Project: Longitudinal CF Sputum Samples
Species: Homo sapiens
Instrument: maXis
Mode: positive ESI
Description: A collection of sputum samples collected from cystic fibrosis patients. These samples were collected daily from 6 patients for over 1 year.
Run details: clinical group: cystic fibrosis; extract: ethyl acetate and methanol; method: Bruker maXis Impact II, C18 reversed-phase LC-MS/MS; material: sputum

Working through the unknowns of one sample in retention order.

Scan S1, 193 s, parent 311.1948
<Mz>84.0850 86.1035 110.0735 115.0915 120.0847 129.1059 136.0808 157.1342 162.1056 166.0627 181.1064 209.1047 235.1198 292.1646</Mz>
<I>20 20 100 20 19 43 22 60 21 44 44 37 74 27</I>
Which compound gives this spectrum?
Tentative composition C16H27N2O4+. A better scan would help confirm this. (p = 0.74).
Peak formulas, by exact mass: m/z 157.1342 C8H17N2O+

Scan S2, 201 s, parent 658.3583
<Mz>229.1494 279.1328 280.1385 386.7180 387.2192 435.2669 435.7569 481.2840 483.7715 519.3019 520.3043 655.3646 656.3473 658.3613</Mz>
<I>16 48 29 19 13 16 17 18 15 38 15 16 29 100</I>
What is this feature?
Tentative formulas, best first: C36H52NO10+ (68% of fragment height). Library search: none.

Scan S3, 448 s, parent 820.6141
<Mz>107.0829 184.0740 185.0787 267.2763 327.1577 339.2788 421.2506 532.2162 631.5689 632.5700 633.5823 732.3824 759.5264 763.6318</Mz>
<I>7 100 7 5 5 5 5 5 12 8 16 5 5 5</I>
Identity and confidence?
A weak lead: PC O-40:6, C48H86NO7P, [M+H]+. A better scan would help confirm this. (p = 0.63).
Peak formulas, by exact mass: m/z 631.5689 C41H75O4+; m/z 421.2506 C24H38O4P+; m/z 327.1577 C13H28O7P+

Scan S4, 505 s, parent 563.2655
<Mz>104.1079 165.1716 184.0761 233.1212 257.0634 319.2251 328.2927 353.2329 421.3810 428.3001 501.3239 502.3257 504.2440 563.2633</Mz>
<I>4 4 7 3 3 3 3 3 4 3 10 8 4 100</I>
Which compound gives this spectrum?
Low-mass fragments fit 104.1079 C5H14NO+. Commonly read as 104.1079 (choline), though other structures fit. No formula scored well. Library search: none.

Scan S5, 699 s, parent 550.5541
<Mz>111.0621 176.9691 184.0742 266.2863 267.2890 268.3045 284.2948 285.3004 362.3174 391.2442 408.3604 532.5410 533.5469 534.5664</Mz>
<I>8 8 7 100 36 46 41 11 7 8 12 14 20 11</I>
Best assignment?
Tentative composition C36H72NO2+.

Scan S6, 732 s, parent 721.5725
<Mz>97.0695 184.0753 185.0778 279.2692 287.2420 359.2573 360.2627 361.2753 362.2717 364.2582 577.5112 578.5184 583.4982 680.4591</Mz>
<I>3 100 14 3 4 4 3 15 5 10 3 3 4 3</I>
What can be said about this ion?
Tentative formulas, best first: C42H77N2O7+ (80% of fragment height). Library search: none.
